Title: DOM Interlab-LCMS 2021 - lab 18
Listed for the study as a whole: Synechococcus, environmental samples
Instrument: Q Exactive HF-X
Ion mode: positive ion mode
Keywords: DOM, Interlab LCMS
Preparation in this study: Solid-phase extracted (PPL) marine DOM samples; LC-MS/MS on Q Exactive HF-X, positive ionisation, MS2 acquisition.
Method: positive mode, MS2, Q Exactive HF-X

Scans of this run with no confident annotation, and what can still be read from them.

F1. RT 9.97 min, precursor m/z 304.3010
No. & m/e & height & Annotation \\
1 & 58.066 & 71 & C3H8N+ \\
2 & 60.045 & 45 &  \\
3 & 69.071 & 26 & C5H9+ \\
4 & 81.070 & 34 & C6H9+ \\
5 & 91.055 & 280 & C7H7+ \\
6 & 95.086 & 47 & C7H11+ \\
7 & 107.086 & 28 & C8H11+ \\
8 & 109.102 & 42 & C8H13+ \\
9 & 121.101 & 34 & C9H13+ \\
10 & 123.081 & 32 &  \\
11 & 133.101 & 35 & C10H13+ \\
12 & 135.117 & 35 & C10H15+ \\
13 & 159.117 & 24 & C12H15+ \\
14 & 171.117 & 24 &  \\
15 & 212.237 & 208 & C14H30N+ (loss of C7H8) \\
16 & 229.122 & 24 &  \\
17 & 235.169 & 75 &  \\
18 & 236.173 & 74 &  \\
19 & 243.138 & 38 &  \\
20 & 245.154 & 33 &  \\
21 & 254.183 & 33 &  \\
22 & 273.148 & 30 &  \\
23 & 284.295 & 53 &  \\
24 & 285.185 & 26 &  \\
25 & 285.298 & 29 &  \\
26 & 287.200 & 36 &  \\
27 & 302.305 & 45 &  \\
28 & 304.300 & 1000 & C21H38N+ (precursor) \\
Result: Tentatively Benzododecinium, CCCCCCCCCCCC[N+](C)(C)Cc1ccccc1 or a related isomer (C21H38N, [M]+). Confidence 0.62.
Candidates for C21H38N [M]+, with the chance of each: Benzododecinium, CCCCCCCCCCCC[N+](C)(C)Cc1ccccc1: 0.62 | none of these: 0.38

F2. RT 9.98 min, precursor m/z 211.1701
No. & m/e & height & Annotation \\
1 & 55.055 & 122 & C4H7+ \\
2 & 57.071 & 332 & C4H9+ \\
3 & 67.055 & 167 & C5H7+ \\
4 & 69.071 & 147 & C5H9+ \\
5 & 81.070 & 330 & C6H9+ \\
6 & 83.050 & 225 & C5H7O+ \\
7 & 83.086 & 123 & C6H11+ \\
8 & 93.070 & 131 & C7H9+ \\
9 & 95.050 & 116 & C6H7O+ \\
10 & 95.086 & 359 & C7H11+ \\
11 & 97.065 & 116 & C6H9O+ \\
12 & 107.086 & 152 & C8H11+ \\
13 & 109.065 & 148 & C7H9O+ \\
14 & 109.102 & 228 & C8H13+ \\
15 & 111.044 & 187 & C6H7O2+ \\
16 & 119.086 & 118 &  \\
17 & 121.101 & 125 & C9H13+ (loss of C4H10O2) \\
18 & 123.081 & 123 & C8H11O+ (loss of C5H12O) \\
19 & 123.117 & 141 & C9H15+ (loss of C4H8O2) \\
20 & 153.055 & 216 &  \\
21 & 181.086 & 151 &  \\
22 & 181.122 & 196 & C11H17O2+ (loss of C2H6) \\
23 & 191.107 & 134 &  \\
24 & 193.159 & 207 & C13H21O+ (loss of H2O) \\
25 & 209.117 & 1000 &  \\
26 & 209.132 & 130 &  \\
27 & 209.154 & 181 &  \\
28 & 211.169 & 603 & C13H23O2+ (precursor) \\
Result: Likely formula C13H22O2 ([M+H]+, ion C13H23O2+). Confidence 0.96.

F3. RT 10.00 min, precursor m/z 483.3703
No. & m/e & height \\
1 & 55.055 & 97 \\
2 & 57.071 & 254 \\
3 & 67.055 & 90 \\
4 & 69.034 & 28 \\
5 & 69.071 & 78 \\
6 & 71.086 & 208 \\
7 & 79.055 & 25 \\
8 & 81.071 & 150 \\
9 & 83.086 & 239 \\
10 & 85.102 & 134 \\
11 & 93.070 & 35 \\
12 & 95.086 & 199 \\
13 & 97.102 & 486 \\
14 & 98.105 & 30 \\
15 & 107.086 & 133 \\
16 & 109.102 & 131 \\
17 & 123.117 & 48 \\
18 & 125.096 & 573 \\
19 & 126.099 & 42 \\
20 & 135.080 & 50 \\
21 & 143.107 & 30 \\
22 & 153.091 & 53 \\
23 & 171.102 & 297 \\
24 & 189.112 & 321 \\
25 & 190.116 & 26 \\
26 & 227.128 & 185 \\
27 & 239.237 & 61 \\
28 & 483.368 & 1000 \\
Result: Ranked ion formulas (unconfirmed): C28H51O6+ (100% of fragment height). Top candidate: [M+H]+ of C28H50O6. If C28H51O6+: peaks explained: 239.237 C16H31O+, 227.128 C12H19O4+, 189.112 C9H17O4+, 171.102 C9H15O3+, 153.091 C9H13O2+, 143.107 C8H15O2+, 135.080 C9H11O+, 125.096 C8H13O+, 123.117 C9H15+, 109.102 C8H13+, 107.086 C8H11+, 97.102 C7H13+, 95.086 C7H11+, 93.070 C7H9+, 85.102 C6H13+, 83.086 C6H11+, 81.071 C6H9+, 79.055 C6H7+, 71.086 C5H11+, 69.071 C5H9+, 69.034 C4H5O+, 67.055 C5H7+, 57.071 C4H9+, 55.055 C4H7+.

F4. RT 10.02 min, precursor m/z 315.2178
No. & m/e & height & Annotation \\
1 & 57.071 & 123 & C4H9+ \\
2 & 81.071 & 109 & C6H9+ \\
3 & 93.070 & 70 & C7H9+ \\
4 & 95.086 & 152 & C7H11+ \\
5 & 97.065 & 71 & C6H9O+ \\
6 & 107.086 & 68 & C8H11+ \\
7 & 109.102 & 92 & C8H13+ \\
8 & 113.060 & 77 & C6H9O2+ \\
9 & 119.086 & 63 & C9H11+ \\
10 & 121.101 & 132 & C9H13+ \\
11 & 133.101 & 63 & C10H13+ \\
12 & 163.148 & 63 & C12H19+ \\
13 & 181.159 & 468 & C12H21O+ \\
14 & 182.162 & 67 &  \\
15 & 187.112 & 130 &  \\
16 & 187.148 & 64 & C14H19+ \\
17 & 197.133 & 62 & C15H17+ \\
18 & 223.169 & 128 & C14H23O2+ (loss of C3H8O3) \\
19 & 233.154 & 73 & C15H21O2+ (loss of C2H10O3) \\
20 & 249.185 & 259 & C16H25O2+ (loss of CH6O3) \\
21 & 251.164 & 502 & C15H23O3+ (loss of C2H8O2) \\
22 & 252.168 & 69 &  \\
23 & 267.195 & 564 & C16H27O3+ (loss of CH4O2) \\
24 & 269.175 & 1000 & C15H25O4+ (loss of C2H6O) \\
25 & 270.178 & 150 &  \\
26 & 281.211 & 76 &  \\
27 & 296.295 & 155 &  \\
28 & 313.273 & 183 &  \\
Result: Likely formula C17H30O5 ([M+H]+, ion C17H31O5+). Confidence 0.84.

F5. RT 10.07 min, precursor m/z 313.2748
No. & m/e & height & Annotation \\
1 & 57.034 & 87 & C3H5O+ \\
2 & 57.071 & 297 & C4H9+ \\
3 & 67.055 & 80 & C5H7+ \\
4 & 69.071 & 125 & C5H9+ \\
5 & 71.086 & 252 & C5H11+ \\
6 & 81.070 & 184 & C6H9+ \\
7 & 83.086 & 142 & C6H11+ \\
8 & 85.102 & 147 & C6H13+ \\
9 & 93.070 & 77 & C7H9+ \\
10 & 95.086 & 273 & C7H11+ \\
11 & 97.102 & 105 & C7H13+ \\
12 & 107.086 & 76 & C8H11+ \\
13 & 109.102 & 169 & C8H13+ \\
14 & 118.087 & 112 &  \\
15 & 119.086 & 77 & C9H11+ \\
16 & 121.101 & 93 & C9H13+ \\
17 & 123.117 & 87 & C9H15+ \\
18 & 133.101 & 91 & C10H13+ \\
19 & 181.122 & 79 &  \\
20 & 187.112 & 97 &  \\
21 & 239.143 & 82 &  \\
22 & 251.164 & 84 &  \\
23 & 253.122 & 76 &  \\
24 & 253.158 & 105 &  \\
25 & 255.232 & 120 & C16H31O2+ (loss of C3H6O) \\
26 & 269.174 & 121 &  \\
27 & 295.170 & 91 &  \\
28 & 313.273 & 1000 & C19H37O3+ (precursor) \\
Result: Likely formula C19H36O3 ([M+H]+, ion C19H37O3+). Confidence 0.82.

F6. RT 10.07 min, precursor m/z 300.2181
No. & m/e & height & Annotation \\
1 & 57.071 & 79 & C4H9+ \\
2 & 69.071 & 63 & C5H9+ \\
3 & 71.086 & 94 & C5H11+ \\
4 & 81.071 & 59 & C6H9+ \\
5 & 85.102 & 57 & C6H13+ \\
6 & 95.086 & 101 & C7H11+ \\
7 & 97.102 & 53 & C7H13+ \\
8 & 107.086 & 56 & C8H11+ \\
9 & 109.102 & 133 & C8H13+ \\
10 & 121.101 & 72 & C9H13+ \\
11 & 123.117 & 84 & C9H15+ \\
12 & 163.148 & 100 & C12H19+ \\
13 & 165.164 & 97 & C12H21+ \\
14 & 181.086 & 74 &  \\
15 & 186.222 & 188 & C12H28N+ \\
16 & 205.159 & 57 & C14H21O+ (loss of C2H9NO3) \\
17 & 209.154 & 115 & C13H21O2+ (loss of C3H9NO2) \\
18 & 233.154 & 89 & C15H21O2+ (loss of CH9NO2) \\
19 & 239.143 & 58 &  \\
20 & 241.159 & 62 &  \\
21 & 249.185 & 77 &  \\
22 & 251.165 & 76 & C15H23O3+ (loss of CH7NO) \\
23 & 265.180 & 59 & C16H25O3+ (loss of H2O + NH3) \\
24 & 267.196 & 127 &  \\
25 & 283.190 & 987 & C16H27O4+ (loss of NH3) \\
26 & 284.194 & 152 &  \\
27 & 298.311 & 160 &  \\
28 & 298.347 & 1000 &  \\
Result: Likely formula C16H26O4 ([M+NH4]+, ion C16H30NO4+). Confidence 0.99.

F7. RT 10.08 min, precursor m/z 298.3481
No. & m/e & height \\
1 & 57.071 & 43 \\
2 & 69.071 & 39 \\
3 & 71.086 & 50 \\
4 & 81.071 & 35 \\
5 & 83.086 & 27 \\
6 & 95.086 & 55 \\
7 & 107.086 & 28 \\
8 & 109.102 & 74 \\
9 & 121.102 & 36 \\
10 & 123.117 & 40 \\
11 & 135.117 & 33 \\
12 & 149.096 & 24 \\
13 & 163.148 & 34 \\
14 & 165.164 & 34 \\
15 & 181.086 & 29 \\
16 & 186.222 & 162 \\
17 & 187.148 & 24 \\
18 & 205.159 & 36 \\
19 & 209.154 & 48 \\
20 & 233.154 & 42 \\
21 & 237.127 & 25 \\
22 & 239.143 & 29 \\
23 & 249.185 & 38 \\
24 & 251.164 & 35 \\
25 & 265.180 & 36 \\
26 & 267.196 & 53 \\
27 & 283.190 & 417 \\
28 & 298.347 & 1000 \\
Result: Best ion formula, uncertain: C20H44N+.

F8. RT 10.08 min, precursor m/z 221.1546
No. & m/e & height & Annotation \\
1 & 81.070 & 339 & C6H9+ \\
2 & 93.070 & 326 & C7H9+ \\
3 & 95.086 & 452 & C7H11+ \\
4 & 105.070 & 182 & C8H9+ \\
5 & 107.086 & 228 & C8H11+ \\
6 & 109.065 & 438 & C7H9O+ \\
7 & 109.102 & 180 & C8H13+ \\
8 & 119.086 & 280 & C9H11+ \\
9 & 121.101 & 244 & C9H13+ \\
10 & 123.081 & 166 & C8H11O+ (loss of C6H10O) \\
11 & 133.101 & 284 & C10H13+ (loss of C4H8O2) \\
12 & 135.117 & 172 & C10H15+ (loss of C4H6O2) \\
13 & 137.096 & 131 & C9H13O+ (loss of C5H8O) \\
14 & 145.101 & 137 & C11H13+ (loss of C3H8O2) \\
15 & 147.117 & 264 & C11H15+ (loss of C3H6O2) \\
16 & 149.023 & 137 &  \\
17 & 159.117 & 186 & C12H15+ (loss of C2H6O2) \\
18 & 161.096 & 208 & C11H13O+ (loss of C3H8O) \\
19 & 161.132 & 281 & C12H17+ (loss of C2H4O2) \\
20 & 163.112 & 187 & C11H15O+ (loss of C3H6O) \\
21 & 163.148 & 146 & C12H19+ (loss of C2H2O2) \\
22 & 175.148 & 586 & C13H19+ (loss of CH2O2) \\
23 & 185.133 & 147 & C14H17+ (loss of 2 H2O) \\
24 & 193.159 & 179 & C13H21O+ (loss of CO) \\
25 & 203.143 & 324 & C14H19O+ (loss of H2O) \\
26 & 219.138 & 301 &  \\
27 & 219.174 & 722 &  \\
28 & 221.153 & 1000 & C14H21O2+ (precursor) \\
Result: The ion is C14H21O2+. Confidence 1.00.

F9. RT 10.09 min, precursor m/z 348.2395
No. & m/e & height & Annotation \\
1 & 69.071 & 386 & C5H9+ \\
2 & 81.071 & 399 & C6H9+ \\
3 & 93.070 & 301 & C7H9+ \\
4 & 95.086 & 1000 & C7H11+ \\
5 & 107.050 & 267 & C7H7O+ \\
6 & 107.086 & 427 & C8H11+ \\
7 & 109.102 & 458 & C8H13+ \\
8 & 111.044 & 747 & C6H7O2+ \\
9 & 115.076 & 613 & C6H11O2+ \\
10 & 119.086 & 350 & C9H11+ \\
11 & 121.102 & 499 & C9H13+ \\
12 & 123.081 & 367 & C8H11O+ \\
13 & 123.117 & 295 & C9H15+ \\
14 & 129.055 & 269 & C6H9O3+ \\
15 & 129.091 & 275 & C7H13O2+ \\
16 & 133.101 & 404 & C10H13+ \\
17 & 135.081 & 306 & C9H11O+ \\
18 & 135.117 & 295 & C10H15+ \\
19 & 139.112 & 314 & C9H15O+ \\
20 & 143.070 & 641 & C7H11O3+ \\
21 & 145.101 & 316 & C11H13+ \\
22 & 147.117 & 299 & C11H15+ \\
23 & 159.117 & 270 & C12H15+ \\
24 & 171.117 & 334 & C13H15+ \\
25 & 173.133 & 274 & C13H17+ \\
26 & 287.164 & 314 &  \\
27 & 315.195 & 317 &  \\
28 & 329.210 & 277 &  \\
Result: Likely formula C17H30O6 ([M+NH4]+, ion C17H34NO6+). Confidence 0.82.

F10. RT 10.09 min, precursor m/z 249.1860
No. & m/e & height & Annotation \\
1 & 81.071 & 208 & C6H9+ \\
2 & 93.070 & 173 & C7H9+ \\
3 & 95.086 & 299 & C7H11+ \\
4 & 105.070 & 134 & C8H9+ \\
5 & 107.086 & 237 & C8H11+ \\
6 & 109.102 & 236 & C8H13+ \\
7 & 119.086 & 226 & C9H11+ \\
8 & 121.101 & 278 & C9H13+ \\
9 & 123.081 & 137 & C8H11O+ \\
10 & 124.087 & 137 &  \\
11 & 131.086 & 125 & C10H11+ \\
12 & 133.101 & 271 & C10H13+ \\
13 & 135.117 & 192 & C10H15+ \\
14 & 137.060 & 169 & C8H9O2+ \\
15 & 137.096 & 145 & C9H13O+ \\
16 & 145.101 & 159 & C11H13+ \\
17 & 147.117 & 204 & C11H15+ \\
18 & 159.117 & 135 & C12H15+ (loss of C4H10O2) \\
19 & 161.096 & 196 & C11H13O+ (loss of C5H12O) \\
20 & 161.133 & 135 & C12H17+ (loss of C4H8O2) \\
21 & 173.133 & 224 & C13H17+ (loss of C3H8O2) \\
22 & 175.112 & 153 & C12H15O+ (loss of C4H10O) \\
23 & 175.148 & 304 & C13H19+ (loss of C3H6O2) \\
24 & 189.128 & 182 & C13H17O+ (loss of C3H8O) \\
25 & 189.164 & 200 & C14H21+ (loss of C2H4O2) \\
26 & 217.159 & 131 & C15H21O+ (loss of CH4O) \\
27 & 247.170 & 337 &  \\
28 & 249.185 & 1000 & C16H25O2+ (precursor) \\
Result: The ion is C16H25O2+. Confidence 1.00.

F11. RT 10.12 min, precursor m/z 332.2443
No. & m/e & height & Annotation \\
1 & 81.071 & 232 & C6H9+ \\
2 & 91.055 & 215 & C7H7+ \\
3 & 93.070 & 219 & C7H9+ \\
4 & 95.086 & 366 & C7H11+ \\
5 & 107.086 & 264 & C8H11+ \\
6 & 109.102 & 300 & C8H13+ \\
7 & 119.086 & 271 & C9H11+ \\
8 & 121.101 & 316 & C9H13+ \\
9 & 133.101 & 228 & C10H13+ \\
10 & 135.117 & 242 & C10H15+ \\
11 & 136.112 & 214 & C9H14N+ \\
12 & 145.101 & 199 & C11H13+ \\
13 & 147.117 & 204 & C11H15+ \\
14 & 165.055 & 206 & C9H9O3+ \\
15 & 171.117 & 184 & C13H15+ \\
16 & 173.133 & 228 & C13H17+ \\
17 & 195.174 & 202 & C13H23O+ \\
18 & 223.169 & 289 & C14H23O2+ \\
19 & 233.154 & 286 & C15H21O2+ (loss of C2H13NO3) \\
20 & 249.185 & 316 & C16H25O2+ (loss of CH9NO3) \\
21 & 251.164 & 601 & C15H23O3+ (loss of C2H11NO2) \\
22 & 257.154 & 267 &  \\
23 & 269.175 & 727 & C15H25O4+ (loss of C2H9NO) \\
24 & 271.170 & 221 &  \\
25 & 281.211 & 233 &  \\
26 & 283.190 & 499 & C16H27O4+ (loss of CH7NO) \\
27 & 299.164 & 225 &  \\
28 & 330.337 & 1000 &  \\
Result: Best ion formula, uncertain: C17H34NO5+. A better scan would help confirm this. Confidence 0.79.

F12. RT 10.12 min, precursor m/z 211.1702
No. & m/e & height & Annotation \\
1 & 55.055 & 130 & C4H7+ \\
2 & 57.071 & 79 & C4H9+ \\
3 & 67.055 & 231 & C5H7+ \\
4 & 69.071 & 256 & C5H9+ \\
5 & 71.050 & 134 & C4H7O+ \\
6 & 81.071 & 432 & C6H9+ \\
7 & 83.086 & 380 & C6H11+ \\
8 & 93.070 & 185 & C7H9+ \\
9 & 95.086 & 812 & C7H11+ \\
10 & 97.065 & 81 & C6H9O+ \\
11 & 97.102 & 112 & C7H13+ \\
12 & 105.070 & 84 & C8H9+ \\
13 & 107.086 & 183 & C8H11+ \\
14 & 109.102 & 608 & C8H13+ \\
15 & 111.081 & 100 & C7H11O+ \\
16 & 119.086 & 95 &  \\
17 & 121.101 & 105 & C9H13+ (loss of C4H10O2) \\
18 & 123.117 & 173 & C9H15+ (loss of C4H8O2) \\
19 & 133.101 & 121 & C10H13+ (loss of C3H10O2) \\
20 & 135.117 & 247 & C10H15+ (loss of C3H8O2) \\
21 & 147.117 & 77 & C11H15+ (loss of C2H8O2) \\
22 & 165.164 & 209 & C12H21+ (loss of CH2O2) \\
23 & 169.101 & 151 &  \\
24 & 175.148 & 191 & C13H19+ (loss of 2 H2O) \\
25 & 183.117 & 112 &  \\
26 & 209.133 & 177 &  \\
27 & 209.154 & 1000 &  \\
28 & 211.169 & 178 & C13H23O2+ (precursor) \\
Result: The ion is C13H23O2+. Confidence 1.00.

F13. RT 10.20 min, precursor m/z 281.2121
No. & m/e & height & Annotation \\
1 & 57.071 & 165 & C4H9+ \\
2 & 69.071 & 148 & C5H9+ \\
3 & 81.071 & 270 & C6H9+ \\
4 & 93.070 & 149 & C7H9+ \\
5 & 95.086 & 371 & C7H11+ \\
6 & 107.086 & 204 & C8H11+ \\
7 & 109.102 & 285 & C8H13+ \\
8 & 111.044 & 503 & C6H7O2+ \\
9 & 121.102 & 228 & C9H13+ \\
10 & 123.117 & 138 & C9H15+ \\
11 & 133.101 & 138 & C10H13+ \\
12 & 135.117 & 170 & C10H15+ \\
13 & 137.096 & 150 & C9H13O+ \\
14 & 163.148 & 142 & C12H19+ \\
15 & 175.076 & 193 &  \\
16 & 195.102 & 235 & C11H15O3+ (loss of C6H14) \\
17 & 195.175 & 625 & C13H23O+ (loss of C4H6O2) \\
18 & 205.159 & 139 & C14H21O+ (loss of C3H8O2) \\
19 & 219.175 & 163 & C15H23O+ (loss of C2H6O2) \\
20 & 223.169 & 310 & C14H23O2+ (loss of C3H6O) \\
21 & 247.169 & 365 & C16H23O2+ (loss of CH6O) \\
22 & 248.173 & 158 &  \\
23 & 249.185 & 219 & C16H25O2+ (loss of CH4O) \\
24 & 251.164 & 1000 & C15H23O3+ (loss of C2H6) \\
25 & 263.143 & 215 &  \\
26 & 269.175 & 803 &  \\
27 & 279.232 & 161 &  \\
28 & 281.211 & 513 & C17H29O3+ (precursor) \\
Result: Likely formula C17H28O3 ([M+H]+, ion C17H29O3+). Confidence 0.80.

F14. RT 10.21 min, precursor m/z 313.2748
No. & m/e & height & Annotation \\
1 & 57.034 & 78 & C3H5O+ \\
2 & 57.071 & 254 & C4H9+ \\
3 & 67.055 & 72 & C5H7+ \\
4 & 69.071 & 107 & C5H9+ \\
5 & 71.086 & 198 & C5H11+ \\
6 & 81.071 & 195 & C6H9+ \\
7 & 83.086 & 137 & C6H11+ \\
8 & 85.102 & 110 & C6H13+ \\
9 & 93.071 & 72 & C7H9+ \\
10 & 95.086 & 246 & C7H11+ \\
11 & 97.102 & 83 & C7H13+ \\
12 & 107.086 & 90 & C8H11+ \\
13 & 109.102 & 131 & C8H13+ \\
14 & 111.044 & 189 & C6H7O2+ \\
15 & 121.101 & 108 & C9H13+ \\
16 & 123.117 & 78 & C9H15+ \\
17 & 133.101 & 73 & C10H13+ \\
18 & 135.117 & 71 & C10H15+ \\
19 & 173.133 & 77 &  \\
20 & 177.164 & 105 &  \\
21 & 187.148 & 80 &  \\
22 & 195.175 & 386 & C13H23O+ \\
23 & 205.159 & 78 &  \\
24 & 223.169 & 193 &  \\
25 & 251.164 & 602 &  \\
26 & 253.159 & 82 &  \\
27 & 269.175 & 1000 &  \\
28 & 313.274 & 809 & C19H37O3+ (precursor) \\
Result: Best ion formula, uncertain: C19H37O3+. Confidence 0.85.

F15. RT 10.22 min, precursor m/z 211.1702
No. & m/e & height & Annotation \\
1 & 55.055 & 77 & C4H7+ \\
2 & 57.034 & 69 & C3H5O+ \\
3 & 57.071 & 548 & C4H9+ \\
4 & 67.055 & 137 & C5H7+ \\
5 & 69.071 & 116 & C5H9+ \\
6 & 71.050 & 86 & C4H7O+ \\
7 & 81.071 & 228 & C6H9+ \\
8 & 83.086 & 136 & C6H11+ \\
9 & 85.065 & 552 & C5H9O+ \\
10 & 93.070 & 149 & C7H9+ \\
11 & 95.086 & 404 & C7H11+ \\
12 & 98.985 & 1000 &  \\
13 & 107.086 & 115 & C8H11+ \\
14 & 109.102 & 400 & C8H13+ \\
15 & 111.081 & 89 & C7H11O+ \\
16 & 119.086 & 107 &  \\
17 & 121.101 & 96 & C9H13+ (loss of C4H10O2) \\
18 & 123.117 & 85 & C9H15+ (loss of C4H8O2) \\
19 & 133.101 & 115 & C10H13+ (loss of C3H10O2) \\
20 & 135.117 & 90 & C10H15+ (loss of C3H8O2) \\
21 & 165.164 & 162 & C12H21+ (loss of CH2O2) \\
22 & 169.101 & 140 &  \\
23 & 175.148 & 177 & C13H19+ (loss of 2 H2O) \\
24 & 183.117 & 103 &  \\
25 & 193.159 & 127 & C13H21O+ (loss of H2O) \\
26 & 209.133 & 157 &  \\
27 & 209.154 & 380 &  \\
28 & 211.169 & 202 & C13H23O2+ (precursor) \\
Result: Best ion formula, uncertain: C13H23O2+. Confidence 0.82.

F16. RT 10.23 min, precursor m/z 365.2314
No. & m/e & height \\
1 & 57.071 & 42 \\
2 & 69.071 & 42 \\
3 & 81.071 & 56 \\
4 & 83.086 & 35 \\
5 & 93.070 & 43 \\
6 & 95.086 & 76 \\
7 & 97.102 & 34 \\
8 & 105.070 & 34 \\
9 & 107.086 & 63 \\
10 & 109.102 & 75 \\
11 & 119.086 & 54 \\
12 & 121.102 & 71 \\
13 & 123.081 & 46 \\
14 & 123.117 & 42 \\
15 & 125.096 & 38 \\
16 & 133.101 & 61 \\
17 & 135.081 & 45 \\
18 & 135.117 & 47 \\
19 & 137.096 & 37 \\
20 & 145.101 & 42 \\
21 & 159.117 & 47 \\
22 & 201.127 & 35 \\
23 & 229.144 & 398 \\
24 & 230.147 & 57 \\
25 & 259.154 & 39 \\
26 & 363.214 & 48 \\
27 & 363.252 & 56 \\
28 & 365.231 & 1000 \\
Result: By mass alone: 159.117 C12H15+, 145.101 C11H13+, 135.117 C10H15+, 133.101 C10H13+, 123.117 C9H15+, 121.102 C9H13+, 119.086 C9H11+, 109.102 C8H13+, 107.086 C8H11+, 105.070 C8H9+, 97.102 C7H13+, 95.086 C7H11+, 93.070 C7H9+, 83.086 C6H11+, 81.071 C6H9+, 69.071 C5H9+, 57.071 C4H9+. Ranked ion formulas (unconfirmed): C19H34NaO5+ (91% of fragment height); C16H33N2O7+ (91% of fragment height).

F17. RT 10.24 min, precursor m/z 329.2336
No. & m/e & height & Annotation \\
1 & 57.071 & 427 & C4H9+ \\
2 & 67.055 & 379 & C5H7+ \\
3 & 69.071 & 247 & C5H9+ \\
4 & 81.071 & 524 & C6H9+ \\
5 & 93.070 & 202 & C7H9+ \\
6 & 95.086 & 797 & C7H11+ \\
7 & 107.086 & 266 & C8H11+ \\
8 & 109.102 & 500 & C8H13+ \\
9 & 119.086 & 275 & C9H11+ \\
10 & 121.101 & 549 & C9H13+ \\
11 & 123.117 & 284 & C9H15+ \\
12 & 133.101 & 310 & C10H13+ \\
13 & 135.117 & 563 & C10H15+ \\
14 & 137.096 & 272 & C9H13O+ \\
15 & 145.101 & 251 & C11H13+ \\
16 & 147.117 & 184 & C11H15+ \\
17 & 159.117 & 188 & C12H15+ \\
18 & 173.132 & 186 & C13H17+ \\
19 & 201.164 & 739 & C15H21+ \\
20 & 203.180 & 298 & C15H23+ \\
21 & 219.175 & 579 & C15H23O+ \\
22 & 247.169 & 238 & C16H23O2+ (loss of C2H10O3) \\
23 & 251.201 & 1000 & C16H27O2+ (loss of C2H6O3) \\
24 & 265.180 & 245 & C16H25O3+ (loss of C2H8O2) \\
25 & 269.154 & 244 &  \\
26 & 281.211 & 278 & C17H29O3+ (loss of CH4O2) \\
27 & 289.154 & 309 &  \\
28 & 310.311 & 411 &  \\
Result: Likely formula C18H32O5 ([M+H]+, ion C18H33O5+). Confidence 0.87.

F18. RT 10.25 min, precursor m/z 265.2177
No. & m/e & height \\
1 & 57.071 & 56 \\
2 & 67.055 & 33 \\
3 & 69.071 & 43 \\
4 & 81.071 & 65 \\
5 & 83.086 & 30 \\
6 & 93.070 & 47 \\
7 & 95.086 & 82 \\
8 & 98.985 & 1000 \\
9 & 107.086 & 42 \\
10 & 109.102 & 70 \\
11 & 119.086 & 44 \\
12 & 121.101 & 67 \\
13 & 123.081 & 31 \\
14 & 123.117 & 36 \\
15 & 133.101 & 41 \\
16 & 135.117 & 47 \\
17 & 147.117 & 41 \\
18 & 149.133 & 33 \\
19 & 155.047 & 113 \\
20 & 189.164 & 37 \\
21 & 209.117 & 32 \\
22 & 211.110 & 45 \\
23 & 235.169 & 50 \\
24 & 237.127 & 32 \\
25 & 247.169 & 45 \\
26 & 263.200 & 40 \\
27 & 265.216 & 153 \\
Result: The ion is C17H29O2+. Some main peaks are unassigned, so the spectrum may be mixed.

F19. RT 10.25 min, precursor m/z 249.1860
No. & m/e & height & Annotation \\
1 & 67.055 & 122 & C5H7+ \\
2 & 81.071 & 162 & C6H9+ \\
3 & 93.070 & 152 & C7H9+ \\
4 & 95.086 & 215 & C7H11+ \\
5 & 107.086 & 140 & C8H11+ \\
6 & 109.102 & 162 & C8H13+ \\
7 & 111.044 & 81 & C6H7O2+ \\
8 & 119.086 & 126 & C9H11+ \\
9 & 121.101 & 214 & C9H13+ \\
10 & 123.081 & 76 & C8H11O+ \\
11 & 124.087 & 99 &  \\
12 & 133.101 & 143 & C10H13+ \\
13 & 135.117 & 142 & C10H15+ \\
14 & 137.096 & 85 & C9H13O+ \\
15 & 145.101 & 83 & C11H13+ \\
16 & 147.117 & 135 & C11H15+ \\
17 & 161.096 & 94 & C11H13O+ (loss of C5H12O) \\
18 & 161.133 & 77 & C12H17+ (loss of C4H8O2) \\
19 & 173.133 & 84 & C13H17+ (loss of C3H8O2) \\
20 & 175.148 & 91 & C13H19+ (loss of C3H6O2) \\
21 & 189.128 & 80 & C13H17O+ (loss of C3H8O) \\
22 & 189.164 & 76 & C14H21+ (loss of C2H4O2) \\
23 & 193.123 & 179 & C12H17O2+ (loss of C4H8) \\
24 & 203.180 & 104 & C15H23+ (loss of CH2O2) \\
25 & 221.190 & 88 & C15H25O+ (loss of CO) \\
26 & 231.175 & 96 & C16H23O+ (loss of H2O) \\
27 & 247.169 & 223 &  \\
28 & 249.185 & 1000 & C16H25O2+ (precursor) \\
Result: The ion is C16H25O2+. Confidence 1.00.
